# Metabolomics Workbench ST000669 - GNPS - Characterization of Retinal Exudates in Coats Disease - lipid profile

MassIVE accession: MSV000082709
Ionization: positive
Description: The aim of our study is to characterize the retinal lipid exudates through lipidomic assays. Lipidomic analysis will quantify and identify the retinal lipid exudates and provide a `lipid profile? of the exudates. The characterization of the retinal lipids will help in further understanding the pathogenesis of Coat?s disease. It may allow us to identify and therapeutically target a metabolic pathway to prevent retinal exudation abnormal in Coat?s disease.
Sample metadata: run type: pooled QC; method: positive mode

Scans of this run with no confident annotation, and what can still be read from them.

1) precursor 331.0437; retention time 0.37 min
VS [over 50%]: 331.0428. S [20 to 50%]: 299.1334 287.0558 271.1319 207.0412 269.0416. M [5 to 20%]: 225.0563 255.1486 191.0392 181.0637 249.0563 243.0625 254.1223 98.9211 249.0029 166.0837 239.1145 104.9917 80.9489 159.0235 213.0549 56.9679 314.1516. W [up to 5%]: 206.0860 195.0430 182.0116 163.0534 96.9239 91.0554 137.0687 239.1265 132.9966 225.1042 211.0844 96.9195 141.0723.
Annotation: Mass differences fit CO2 to 287.0558. Fragments with one fitting formula: 91.0554 C7H7+.

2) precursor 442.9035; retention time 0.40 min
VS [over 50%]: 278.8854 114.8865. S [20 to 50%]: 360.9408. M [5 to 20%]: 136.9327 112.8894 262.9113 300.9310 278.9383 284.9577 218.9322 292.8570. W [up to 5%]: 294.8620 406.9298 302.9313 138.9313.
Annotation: Likely inorganic or metal-containing ion. A better scan would help confirm this. (p = 0.64)

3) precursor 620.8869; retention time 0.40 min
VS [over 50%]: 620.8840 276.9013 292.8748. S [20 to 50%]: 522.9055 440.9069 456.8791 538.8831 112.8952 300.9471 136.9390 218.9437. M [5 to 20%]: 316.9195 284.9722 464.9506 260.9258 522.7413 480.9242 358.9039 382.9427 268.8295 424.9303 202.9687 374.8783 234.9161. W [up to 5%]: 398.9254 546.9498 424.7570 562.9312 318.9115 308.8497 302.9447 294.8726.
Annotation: Likely inorganic or metal-containing ion. (p = 0.80)

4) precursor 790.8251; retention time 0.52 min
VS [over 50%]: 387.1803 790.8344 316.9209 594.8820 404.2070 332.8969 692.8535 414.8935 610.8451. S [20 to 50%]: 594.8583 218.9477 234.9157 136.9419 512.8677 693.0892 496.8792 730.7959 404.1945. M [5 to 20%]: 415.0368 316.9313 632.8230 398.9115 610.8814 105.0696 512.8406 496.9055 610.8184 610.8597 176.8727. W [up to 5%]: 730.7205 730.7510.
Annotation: Mass differences fit H3PO4 to 692.8535. Fragments with one fitting formula: 105.0696 C8H9+.

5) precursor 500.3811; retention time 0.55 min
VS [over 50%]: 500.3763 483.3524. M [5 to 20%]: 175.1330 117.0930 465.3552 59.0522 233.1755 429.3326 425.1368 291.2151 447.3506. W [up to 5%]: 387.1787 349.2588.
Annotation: [M+NH4]+ of C24H50O9; a weak lead is PPG (8), CC(O)COC(C)COC(C)COC(C)COC(C)COC(C)COC(C)COC(C)CO or something close to it. A better scan would help confirm this. (p = 0.56).
Peaks:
- 500.3763: C24H54NO9+ precursor
- 483.3524: C24H51O9+ (loss of NH3)
- 233.1755: C12H25O4+
- 175.1330: C9H19O3+
Chance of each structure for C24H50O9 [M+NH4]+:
- PPG (8), CC(O)COC(C)COC(C)COC(C)COC(C)COC(C)COC(C)COC(C)CO 38%
- CC(O)COC(C)COC(C)COC(C)COCC(C)OCC(C)OCC(C)OCC(C)O 4%
- other 58%

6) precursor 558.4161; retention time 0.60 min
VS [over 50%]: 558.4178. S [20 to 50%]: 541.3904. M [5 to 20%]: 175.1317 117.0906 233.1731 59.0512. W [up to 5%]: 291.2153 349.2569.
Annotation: [M+NH4]+ of C27H56O10; best candidate, uncertain: PPG (9), CC(O)COC(C)COC(C)COC(C)COC(C)COC(C)COC(C)COC(C)COC(C)CO. (p = 0.67).
Peaks:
- 558.4178: C27H60NO10+ precursor
- 541.3904: C27H57O10+ (loss of NH3)
- 291.2153: C15H31O5+
- 233.1731: C12H25O4+
- 175.1317: C9H19O3+
- 117.0906: C6H13O2+
Chance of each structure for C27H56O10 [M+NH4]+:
- PPG (9), CC(O)COC(C)COC(C)COC(C)COC(C)COC(C)COC(C)COC(C)COC(C)CO 67%
- other 33%

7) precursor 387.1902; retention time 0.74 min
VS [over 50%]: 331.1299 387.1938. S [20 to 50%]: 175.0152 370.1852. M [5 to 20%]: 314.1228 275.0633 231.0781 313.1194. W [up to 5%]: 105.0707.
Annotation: Mass differences fit C4H8 to 331.1299. Candidate ion formulas, none certain: C17H33NaO6P+ (85% of fragment height).

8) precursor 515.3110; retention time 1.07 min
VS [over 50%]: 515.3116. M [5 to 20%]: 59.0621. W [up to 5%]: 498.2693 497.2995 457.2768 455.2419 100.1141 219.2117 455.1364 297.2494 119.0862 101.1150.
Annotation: Mass differences fit H2O to 497.2995. Fragments with one fitting formula: 119.0862 C9H11+.

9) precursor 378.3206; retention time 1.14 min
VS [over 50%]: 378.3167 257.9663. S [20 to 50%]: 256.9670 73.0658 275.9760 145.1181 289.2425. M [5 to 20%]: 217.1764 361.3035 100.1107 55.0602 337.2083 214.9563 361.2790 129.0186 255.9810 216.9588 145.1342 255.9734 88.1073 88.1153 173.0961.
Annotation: Fragments with one fitting formula: 145.1342 C7H17N2O+, 100.1107 C6H14N+, 73.0658 C4H9O+.

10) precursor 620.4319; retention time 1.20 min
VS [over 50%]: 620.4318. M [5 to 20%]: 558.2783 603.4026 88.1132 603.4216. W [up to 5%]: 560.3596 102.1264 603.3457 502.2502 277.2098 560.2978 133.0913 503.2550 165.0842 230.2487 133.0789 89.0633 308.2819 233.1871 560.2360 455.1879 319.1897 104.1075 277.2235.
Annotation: Fragments with one fitting formula: 104.1075 C5H14NO+, 102.1264 C6H16N+, 88.1132 C5H14N+.

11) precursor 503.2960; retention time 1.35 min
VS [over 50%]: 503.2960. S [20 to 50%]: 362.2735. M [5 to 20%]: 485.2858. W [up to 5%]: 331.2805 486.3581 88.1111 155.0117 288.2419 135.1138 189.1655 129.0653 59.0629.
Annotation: Best ion formula, uncertain: C27H44NaO7+.

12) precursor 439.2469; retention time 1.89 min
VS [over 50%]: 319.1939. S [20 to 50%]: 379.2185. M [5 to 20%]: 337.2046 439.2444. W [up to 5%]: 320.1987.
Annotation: Candidate ion formulas, none certain: C28H31N4O+ (90% of fragment height).

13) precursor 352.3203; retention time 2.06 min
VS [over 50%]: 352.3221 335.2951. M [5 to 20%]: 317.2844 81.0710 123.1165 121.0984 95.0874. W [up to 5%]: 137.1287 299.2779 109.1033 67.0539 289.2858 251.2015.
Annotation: Mass differences fit NH3 to 335.2951, H2O + NH3 to 317.2844. Candidate ion formulas, none certain: C22H42NO2+ (49% of fragment height). Top candidate: [M+H]+ of C22H41NO2. Under C22H42NO2+: peaks explained: 335.2951 C22H39O2+, 317.2844 C22H37O+, 251.2015 C16H27O2+, 123.1165 C9H15+, 81.0710 C6H9+, 67.0539 C5H7+.

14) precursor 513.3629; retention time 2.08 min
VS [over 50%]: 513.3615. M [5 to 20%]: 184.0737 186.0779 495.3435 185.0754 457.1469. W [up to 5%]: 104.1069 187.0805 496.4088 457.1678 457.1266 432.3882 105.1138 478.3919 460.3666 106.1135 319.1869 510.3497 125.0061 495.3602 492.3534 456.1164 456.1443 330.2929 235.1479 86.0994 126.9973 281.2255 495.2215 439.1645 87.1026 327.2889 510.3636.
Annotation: Fragments with one fitting formula: 105.1138 C3H13N4+, 104.1069 C5H14NO+. Commonly read as 104.1069 (choline), though other structures fit.

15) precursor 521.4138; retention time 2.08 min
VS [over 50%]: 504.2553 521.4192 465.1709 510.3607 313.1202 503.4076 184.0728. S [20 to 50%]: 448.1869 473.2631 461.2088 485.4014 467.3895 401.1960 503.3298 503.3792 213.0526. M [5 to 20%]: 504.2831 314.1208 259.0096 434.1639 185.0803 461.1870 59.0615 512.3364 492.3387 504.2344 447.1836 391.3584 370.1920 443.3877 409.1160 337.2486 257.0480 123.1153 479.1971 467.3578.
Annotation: Mass differences fit H2O to 503.4076. Fragments with one fitting formula: 59.0615 C2H7N2+.

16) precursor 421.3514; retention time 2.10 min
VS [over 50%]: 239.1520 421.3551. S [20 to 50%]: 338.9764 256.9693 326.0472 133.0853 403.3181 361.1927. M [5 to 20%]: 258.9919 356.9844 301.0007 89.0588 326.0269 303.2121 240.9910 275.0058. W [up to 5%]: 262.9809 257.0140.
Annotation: Composition C23H49O6+; not identified further. This ion alone may not settle the call. Some main peaks are unassigned, so the spectrum may be mixed.
